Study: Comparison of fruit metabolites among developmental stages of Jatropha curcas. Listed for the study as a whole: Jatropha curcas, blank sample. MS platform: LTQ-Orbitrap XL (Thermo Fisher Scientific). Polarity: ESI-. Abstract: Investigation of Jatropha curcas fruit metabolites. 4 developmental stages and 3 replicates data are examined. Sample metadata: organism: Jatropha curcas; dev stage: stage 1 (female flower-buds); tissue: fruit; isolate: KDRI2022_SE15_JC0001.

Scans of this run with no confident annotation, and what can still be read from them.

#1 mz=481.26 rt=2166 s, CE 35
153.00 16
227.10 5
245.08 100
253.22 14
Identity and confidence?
A weak lead: LPG 16:1, C22H43O9P, [M-H]-. This scan alone may not settle the call.

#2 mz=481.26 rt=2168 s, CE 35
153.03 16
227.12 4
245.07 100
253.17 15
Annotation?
The ion is C22H42O9P-. This scan alone may not settle the call.

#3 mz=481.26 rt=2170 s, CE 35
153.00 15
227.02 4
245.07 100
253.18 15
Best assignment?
The ion is C22H42O9P-. This scan alone may not settle the call.

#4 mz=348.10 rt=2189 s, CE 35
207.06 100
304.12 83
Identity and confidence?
[M-H]- of C16H19N3O4S; a weak lead is Ampicillin, CC1(C)SC2C(NC(=O)C(N)c3ccccc3)C(=O)N2C1C(=O)O or something close to it.
Structure candidates for C16H19N3O4S [M-H]-, most likely first: Ampicillin, CC1(C)SC2C(NC(=O)C(N)c3ccccc3)C(=O)N2C1C(=O)O (0.41); Penicillin T, CC1(C)SC2C(NC(=O)Cc3ccc(N)cc3)C(=O)N2C1C(=O)O (0.10); something else (0.49)

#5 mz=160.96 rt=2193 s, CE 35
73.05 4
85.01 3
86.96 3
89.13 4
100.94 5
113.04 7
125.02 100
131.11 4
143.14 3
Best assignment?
Tentative composition C6H3Cl2O-. May be an in-source fragment.

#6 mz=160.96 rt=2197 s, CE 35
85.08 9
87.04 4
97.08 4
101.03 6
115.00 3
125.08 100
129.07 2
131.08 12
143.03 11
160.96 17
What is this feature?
Tentative composition C6H3Cl2O-. May be an in-source fragment.

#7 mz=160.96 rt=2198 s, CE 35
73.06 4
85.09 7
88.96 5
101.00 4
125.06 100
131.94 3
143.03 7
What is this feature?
Tentative composition C6H3Cl2O-. May be an in-source fragment.

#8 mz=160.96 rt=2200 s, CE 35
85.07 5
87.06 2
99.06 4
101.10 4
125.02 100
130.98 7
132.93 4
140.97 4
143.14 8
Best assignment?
Tentative composition C6H3Cl2O-. May be an in-source fragment.

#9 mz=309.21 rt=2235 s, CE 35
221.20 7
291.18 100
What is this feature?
Tentative composition C18H29O4-. This scan alone may not settle the call.

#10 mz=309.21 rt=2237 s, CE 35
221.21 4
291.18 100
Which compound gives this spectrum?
Tentative composition C18H29O4-. This scan alone may not settle the call.

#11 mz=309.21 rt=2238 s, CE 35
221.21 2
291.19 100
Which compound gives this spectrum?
Tentative composition C18H29O4-. This scan alone may not settle the call.

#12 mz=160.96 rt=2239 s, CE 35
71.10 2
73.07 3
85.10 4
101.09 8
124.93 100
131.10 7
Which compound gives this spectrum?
Tentative composition C6H3Cl2O-. This scan alone may not settle the call.

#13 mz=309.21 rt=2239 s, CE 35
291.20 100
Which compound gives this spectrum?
Tentative composition C18H29O4-. This scan alone may not settle the call.

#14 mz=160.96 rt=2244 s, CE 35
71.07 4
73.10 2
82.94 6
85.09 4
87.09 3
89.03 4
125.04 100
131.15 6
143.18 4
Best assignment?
Tentative composition C6H3Cl2O-. This scan alone may not settle the call.

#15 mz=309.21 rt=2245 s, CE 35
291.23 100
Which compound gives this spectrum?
Tentative composition C18H29O4-. This scan alone may not settle the call.

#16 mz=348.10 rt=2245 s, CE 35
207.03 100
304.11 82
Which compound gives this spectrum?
[M-H]- of C16H19N3O4S; a weak lead is Ampicillin, CC1(C)SC2C(NC(=O)C(N)c3ccccc3)C(=O)N2C1C(=O)O or something close to it. This scan alone may not settle the call.
Structure candidates for C16H19N3O4S [M-H]-, most likely first: Ampicillin, CC1(C)SC2C(NC(=O)C(N)c3ccccc3)C(=O)N2C1C(=O)O (0.68); Penicillin T, CC1(C)SC2C(NC(=O)Cc3ccc(N)cc3)C(=O)N2C1C(=O)O (0.03); something else (0.29)

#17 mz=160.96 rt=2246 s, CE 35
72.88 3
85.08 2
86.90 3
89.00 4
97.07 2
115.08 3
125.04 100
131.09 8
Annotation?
Tentative composition C6H3Cl2O-. This scan alone may not settle the call.

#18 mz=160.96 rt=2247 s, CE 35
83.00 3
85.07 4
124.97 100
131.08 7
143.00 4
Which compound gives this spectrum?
Tentative composition C6H3Cl2O-. May be an in-source fragment.

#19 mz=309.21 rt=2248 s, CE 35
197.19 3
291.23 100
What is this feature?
Tentative composition C18H29O4-. This scan alone may not settle the call.

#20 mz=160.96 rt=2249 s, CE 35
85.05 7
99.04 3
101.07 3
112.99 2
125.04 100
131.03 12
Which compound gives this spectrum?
Tentative composition C6H3Cl2O-. May be an in-source fragment.

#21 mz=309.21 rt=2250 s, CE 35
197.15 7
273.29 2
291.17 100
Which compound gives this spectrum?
Tentative composition C18H29O4-. This scan alone may not settle the call.

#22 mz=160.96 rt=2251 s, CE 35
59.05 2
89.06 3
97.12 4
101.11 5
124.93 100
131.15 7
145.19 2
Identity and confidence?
Tentative composition C6H3Cl2O-. May be an in-source fragment.
